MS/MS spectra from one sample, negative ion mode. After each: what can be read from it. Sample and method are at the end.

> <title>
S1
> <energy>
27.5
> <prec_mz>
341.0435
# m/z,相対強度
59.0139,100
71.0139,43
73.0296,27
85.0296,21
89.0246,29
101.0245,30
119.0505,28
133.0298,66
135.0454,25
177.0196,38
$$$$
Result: Best ion formula, uncertain: C15H14ClO7-. Confidence 0.58.
Peaks: 177.0196: C9H5O4-; 135.0454: C8H7O2-; 133.0298: C8H5O2-; 119.0505: C8H7O-; 101.0245: C4H5O3-; 89.0246: C3H5O3-; 85.0296: C4H5O2-; 73.0296: C3H5O2-; 71.0139: C3H3O2-; 59.0139: C2H3O2-

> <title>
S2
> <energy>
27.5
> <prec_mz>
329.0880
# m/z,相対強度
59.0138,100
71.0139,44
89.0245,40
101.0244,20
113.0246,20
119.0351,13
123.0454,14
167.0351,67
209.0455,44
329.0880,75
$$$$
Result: [M-H]- of C14H18O9; a weak lead is COc1cc(C(=O)OCC2OC(O)C(O)C(O)C2O)ccc1O or something close to it. Confidence 0.51.
Candidates for C14H18O9 [M-H]-, with the chance of each: 32% COc1cc(C(=O)OCC2OC(O)C(O)C(O)C2O)ccc1O; 68% none of these
Peaks: 329.0880: precursor; 209.0455: C10H9O5-; 167.0351: C8H7O4-; 123.0454: C7H7O2-; 119.0351: C4H7O4-; 113.0246: C5H5O3-; 101.0244: C4H5O3-; 89.0245: C3H5O3-; 71.0139: C3H3O2-; 59.0138: C2H3O2-

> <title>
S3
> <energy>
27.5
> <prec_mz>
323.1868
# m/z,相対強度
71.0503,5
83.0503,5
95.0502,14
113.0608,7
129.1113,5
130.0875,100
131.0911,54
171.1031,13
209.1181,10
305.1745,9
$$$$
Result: Best ion formula, uncertain: C18H27O5-. This spectrum alone may not be enough to confirm it.

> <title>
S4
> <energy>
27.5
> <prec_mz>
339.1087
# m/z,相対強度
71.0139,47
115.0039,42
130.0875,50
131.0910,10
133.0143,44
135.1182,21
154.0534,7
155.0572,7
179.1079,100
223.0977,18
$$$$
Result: Likely formula C16H20O8 ([M-H]-, ion C16H19O8-). Confidence 0.80.
Peaks: 223.0977: C12H15O4-; 179.1079: C11H15O2-; 155.0572: C4H11O6-; 135.1182: C10H15-; 133.0143: C4H5O5-; 115.0039: C4H3O4-; 71.0139: C3H3O2-

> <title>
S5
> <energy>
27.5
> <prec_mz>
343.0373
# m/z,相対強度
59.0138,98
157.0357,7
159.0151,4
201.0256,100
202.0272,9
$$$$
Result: By mass alone: 59.0138 C2H3O2-. Formula candidates: C10H16ClN2O7S- (96% of fragment height).

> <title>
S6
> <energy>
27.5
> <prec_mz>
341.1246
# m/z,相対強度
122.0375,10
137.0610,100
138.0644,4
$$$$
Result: Likely formula C16H22O8 ([M-H]-, ion C16H21O8-). Confidence 0.84.
Peaks: 137.0610: C8H9O2-

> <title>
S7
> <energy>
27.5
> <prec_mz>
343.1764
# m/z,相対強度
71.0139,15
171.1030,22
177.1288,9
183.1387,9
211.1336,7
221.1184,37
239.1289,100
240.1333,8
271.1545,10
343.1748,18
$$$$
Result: Likely formula C17H28O7 ([M-H]-, ion C17H27O7-). Confidence 0.82.
Peaks: 343.1748: precursor; 239.1289: C13H19O4-; 221.1184: C13H17O3-; 211.1336: C12H19O3-; 183.1387: C11H19O2-; 177.1288: C12H17O-; 171.1030: C9H15O3-; 71.0139: C3H3O2-

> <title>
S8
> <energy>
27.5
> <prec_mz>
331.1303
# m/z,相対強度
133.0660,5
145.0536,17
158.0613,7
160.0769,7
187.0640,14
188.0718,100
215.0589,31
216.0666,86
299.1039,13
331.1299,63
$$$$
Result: Neutral losses: CH4O to 299.1039. Formula candidates: C17H19N2O5- (93% of fragment height). If right, neutral C17H20N2O5, [M-H]-. Assuming C17H19N2O5-: peaks explained: 299.1039 C16H15N2O4-, 216.0666 C12H10NO3-, 188.0718 C11H10NO2-, 160.0769 C10H10NO-, 158.0613 C10H8NO-, 133.0660 C9H9O-.

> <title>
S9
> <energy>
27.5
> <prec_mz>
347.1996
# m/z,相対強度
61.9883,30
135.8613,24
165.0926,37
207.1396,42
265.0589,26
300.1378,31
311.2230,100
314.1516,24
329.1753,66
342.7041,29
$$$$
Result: Neutral losses: HCl to 311.2230. By mass alone: 165.0926 C10H13O2-.

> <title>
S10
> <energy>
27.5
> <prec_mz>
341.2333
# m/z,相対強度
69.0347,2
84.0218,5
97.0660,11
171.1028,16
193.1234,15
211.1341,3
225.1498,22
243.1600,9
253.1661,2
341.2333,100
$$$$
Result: Tentatively the lipid FA 18:2;O3 methyl ester (C19H34O5, [M-H]-). Confidence 0.57.
Peaks: 341.2333: precursor; 243.1600: C13H23O4- loss of C6H10O; 225.1498: C13H21O3-; 211.1341: C12H19O3-; 193.1234: C12H17O2-; 171.1028: C9H15O3-; 97.0660: C6H9O-; 69.0347: C4H5O-

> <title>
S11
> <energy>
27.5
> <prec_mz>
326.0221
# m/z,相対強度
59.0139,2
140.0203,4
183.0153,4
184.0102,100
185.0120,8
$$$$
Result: Formula candidates: C13H7F3N3O2S- (95% of fragment height).

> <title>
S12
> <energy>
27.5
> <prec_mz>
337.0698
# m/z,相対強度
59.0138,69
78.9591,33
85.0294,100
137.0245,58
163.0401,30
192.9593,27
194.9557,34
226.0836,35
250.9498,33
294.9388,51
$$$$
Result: By mass alone: 85.0294 C4H5O2-, 59.0138 C2H3O2-. Formula candidates: C12H18O9P- (57% of fragment height).

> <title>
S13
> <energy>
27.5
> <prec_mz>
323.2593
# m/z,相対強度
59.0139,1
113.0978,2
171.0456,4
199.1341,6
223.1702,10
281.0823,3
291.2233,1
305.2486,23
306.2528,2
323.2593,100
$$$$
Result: Tentatively the lipid FA 20:2;O (C20H36O3, [M-H]-). Confidence 0.66.
Peaks: 323.2593: precursor; 305.2486: C20H33O2- loss of H2O; 223.1702: C14H23O2-; 199.1341: C11H19O3-; 113.0978: C7H13O-; 59.0139: C2H3O2-

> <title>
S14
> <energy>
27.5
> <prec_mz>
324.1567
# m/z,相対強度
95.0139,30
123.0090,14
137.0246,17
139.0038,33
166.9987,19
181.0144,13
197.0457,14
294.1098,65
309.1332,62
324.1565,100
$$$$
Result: [M-H]- of C15H23N3O5; a weak lead is COc1cc(C(=O)OCCCCCN=C(N)N)cc(OC)c1O or something close to it. Class: Benzene and substituted derivatives. Confidence 0.51.
Candidates for C15H23N3O5 [M-H]-, with the chance of each: 10% CNC(=N)NCCCCOC(=O)c1cc(OC)c(O)c(OC)c1 (in silico); 7% COc1cc(C(=O)OCCCCCN=C(N)N)cc(OC)c1O; 83% none of these
Peaks: 324.1565: precursor; 309.1332: C14H19N3O5-•; 294.1098: C13H16N3O5- loss of C2H6; 197.0457: C9H9O5-; 181.0144: C8H5O5-; 137.0246: C7H5O3-; 95.0139: C5H3O2-

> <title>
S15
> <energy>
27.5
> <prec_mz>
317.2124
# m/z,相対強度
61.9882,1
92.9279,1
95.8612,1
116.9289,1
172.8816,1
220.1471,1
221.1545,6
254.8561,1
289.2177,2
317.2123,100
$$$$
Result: Neutral losses: CO to 289.2177. Formula candidates: C20H29O3- (47% of fragment height). Assuming C20H29O3-: peaks explained: 289.2177 C19H29O2-, 221.1545 C14H21O2-.

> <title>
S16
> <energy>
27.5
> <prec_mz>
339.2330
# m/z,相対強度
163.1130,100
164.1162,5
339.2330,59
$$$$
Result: [M-H]- of C23H32O2, probably 2,2`-Methylenebis(6-tert-butyl-p-cresol), Cc1cc(Cc2cc(C)cc(C(C)(C)C)c2O)c(O)c(C(C)(C)C)c1. Class: Benzene and substituted derivatives. Confidence 0.88.
Candidates for C23H32O2 [M-H]-, with the chance of each: 88% 2,2`-Methylenebis(6-tert-butyl-p-cresol), Cc1cc(Cc2cc(C)cc(C(C)(C)C)c2O)c(O)c(C(C)(C)C)c1; 12% none of these
Peaks: 339.2330: precursor; 163.1130: C11H15O- from *c1cc(C)cc(C(C)(C)C)c1O

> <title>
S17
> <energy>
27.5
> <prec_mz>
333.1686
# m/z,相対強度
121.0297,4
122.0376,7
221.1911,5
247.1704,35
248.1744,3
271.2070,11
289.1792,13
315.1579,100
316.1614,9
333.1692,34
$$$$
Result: Best ion formula, uncertain: C19H25O5-.

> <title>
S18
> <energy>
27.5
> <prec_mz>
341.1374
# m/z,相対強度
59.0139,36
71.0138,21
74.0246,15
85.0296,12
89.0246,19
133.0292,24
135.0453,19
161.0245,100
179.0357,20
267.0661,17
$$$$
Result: By mass alone: 89.0246 C3H5O3-, 85.0296 C4H5O2-, 74.0246 C2H4NO2-, 71.0138 C3H3O2-, 59.0139 C2H3O2-.

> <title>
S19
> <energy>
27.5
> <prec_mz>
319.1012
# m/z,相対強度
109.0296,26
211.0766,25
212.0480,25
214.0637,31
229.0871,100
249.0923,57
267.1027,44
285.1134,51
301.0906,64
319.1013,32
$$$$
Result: Best ion formula, uncertain: C17H19O4S-. Confidence 0.84.
Peaks: 319.1013: precursor; 301.0906: C17H17O3S- loss of H2O; 285.1134: C17H17O4- loss of H2S; 267.1027: C17H15O3- loss of H4OS; 249.0923: C17H13O2- loss of H6O2S; 229.0871: C14H13O3- loss of C3H6OS; 214.0637: C13H10O3-•; 212.0480: C13H8O3-•; 211.0766: C14H11O2-; 109.0296: C6H5O2-

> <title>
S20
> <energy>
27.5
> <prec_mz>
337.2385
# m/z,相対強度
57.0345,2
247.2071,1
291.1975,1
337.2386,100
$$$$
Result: Likely formula C20H34O4 ([M-H]-, ion C20H33O4-). Confidence 0.81.
Peaks: 337.2386: precursor; 291.1975: C18H27O3- loss of C2H6O; 247.2071: C17H27O- loss of C3H6O3; 57.0345: C3H5O-

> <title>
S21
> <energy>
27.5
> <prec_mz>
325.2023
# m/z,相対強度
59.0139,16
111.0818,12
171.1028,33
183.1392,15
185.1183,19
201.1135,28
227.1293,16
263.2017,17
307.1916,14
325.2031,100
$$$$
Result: Tentatively the lipid FA 18:3;O3 (C18H30O5, [M-H]-). Confidence 0.59.
Peaks: 325.2031: precursor; 307.1916: C18H27O4- loss of H2O; 263.2017: C17H27O2- loss of CH2O3; 227.1293: C12H19O4- loss of C6H10O; 201.1135: C10H17O4-; 185.1183: C10H17O3-; 183.1392: C11H19O2-; 171.1028: C9H15O3-; 111.0818: C7H11O-; 59.0139: C2H3O2-

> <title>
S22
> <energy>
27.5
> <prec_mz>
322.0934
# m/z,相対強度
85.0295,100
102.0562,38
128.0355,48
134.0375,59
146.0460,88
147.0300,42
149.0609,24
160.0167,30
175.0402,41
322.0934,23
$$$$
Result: Tentatively COc1cc(C=CC(=O)NC(CCC(=O)O)C(=O)O)ccc1O (C15H17NO7, [M-H]-). Class: Carboxylic acids and derivatives. Confidence 0.61.
Candidates for C15H17NO7 [M-H]-, with the chance of each: 61% COc1cc(C=CC(=O)NC(CCC(=O)O)C(=O)O)ccc1O; 39% none of these
Peaks: 322.0934: precursor; 175.0402: C10H7O3-; 149.0609: C9H9O2-; 147.0300: C5H7O5-; 146.0460: C5H8NO4-; 134.0375: C8H6O2-•; 128.0355: C5H6NO3-; 102.0562: C4H8NO2-; 85.0295: C4H5O2-

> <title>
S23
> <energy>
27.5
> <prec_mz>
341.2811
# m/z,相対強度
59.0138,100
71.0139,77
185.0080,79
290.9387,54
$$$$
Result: Best ion formula, uncertain: C19H37N2O3-. Confidence 0.64.
Candidates for C19H38N2O3 [M-H]-, with the chance of each: 37% Lauramidopropyl betaine, CCCCCCCCCCCC(=O)NCCC[N+](C)(C)CC(=O)[O-]; 63% none of these
Peaks: 71.0139: C3H3O2-; 59.0138: C2H3O2-

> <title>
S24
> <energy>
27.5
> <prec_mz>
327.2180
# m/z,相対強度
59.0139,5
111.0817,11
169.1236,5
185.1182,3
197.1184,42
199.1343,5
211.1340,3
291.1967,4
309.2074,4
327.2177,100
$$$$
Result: Likely formula C18H32O5 ([M-H]-, ion C18H31O5-). Class: Fatty Acyls. Confidence 0.98.
Peaks: 327.2177: precursor; 309.2074: C18H29O4- loss of H2O; 291.1967: C18H27O3- loss of 2 H2O; 211.1340: C12H19O3-; 199.1343: C11H19O3-; 197.1184: C11H17O3-; 185.1182: C10H17O3-; 169.1236: C10H17O2-; 111.0817: C7H11O-; 59.0139: C2H3O2-

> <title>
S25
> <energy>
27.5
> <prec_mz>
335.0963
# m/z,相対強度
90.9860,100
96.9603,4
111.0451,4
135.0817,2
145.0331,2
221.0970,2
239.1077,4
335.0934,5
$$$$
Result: Best ion formula, uncertain: C17H19O5S-. Confidence 0.81.
Peaks: 335.0934: precursor; 111.0451: C6H7O2-; 90.9860: C2H3O2S-

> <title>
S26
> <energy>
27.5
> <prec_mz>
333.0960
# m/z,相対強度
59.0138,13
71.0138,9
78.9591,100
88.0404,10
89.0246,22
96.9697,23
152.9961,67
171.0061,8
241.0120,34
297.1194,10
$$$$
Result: Formula candidates: C10H22O10P- (64% of fragment height). Assuming C10H22O10P-: peaks explained: 171.0061 C3H8O6P-, 152.9961 C3H6O5P-, 96.9697 H2O4P-, 89.0246 C3H5O3-, 78.9591 O3P-, 71.0138 C3H3O2-, 59.0138 C2H3O2-.

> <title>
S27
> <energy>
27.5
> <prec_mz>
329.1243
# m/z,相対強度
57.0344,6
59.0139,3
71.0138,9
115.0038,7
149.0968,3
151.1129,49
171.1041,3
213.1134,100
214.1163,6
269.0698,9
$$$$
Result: Best ion formula, uncertain: C15H21O8-. Confidence 0.82.
Peaks: 213.1134: C11H17O4-; 151.1129: C10H15O-; 115.0038: C4H3O4-; 71.0138: C3H3O2-; 57.0344: C3H5O-

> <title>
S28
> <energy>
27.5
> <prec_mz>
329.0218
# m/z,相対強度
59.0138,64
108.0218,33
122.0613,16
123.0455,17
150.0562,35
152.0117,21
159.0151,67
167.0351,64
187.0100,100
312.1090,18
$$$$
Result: By mass alone: 123.0455 C7H7O2-, 122.0613 C7H8NO-, 59.0138 C2H3O2-.

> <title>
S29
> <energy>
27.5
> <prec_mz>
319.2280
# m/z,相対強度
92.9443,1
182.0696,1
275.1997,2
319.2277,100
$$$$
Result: Ion formula C20H31O3-; adduct and structure open.

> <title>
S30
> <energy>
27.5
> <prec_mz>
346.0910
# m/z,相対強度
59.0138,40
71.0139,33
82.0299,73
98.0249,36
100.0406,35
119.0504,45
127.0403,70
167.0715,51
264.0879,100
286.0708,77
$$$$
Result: Neutral losses: C2H4O2 to 286.0708. By mass alone: 127.0403 C6H7O3-, 100.0406 C4H6NO2-, 98.0249 C4H4NO2-, 82.0299 C4H4NO-, 71.0139 C3H3O2-, 59.0138 C2H3O2-.

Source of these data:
Species named by the depositors: Leonurus japonicus
Acquired on: Q Exactive
Study: Reference metabolome of Leonurus japonicus, several tissues, redundant spectra removed
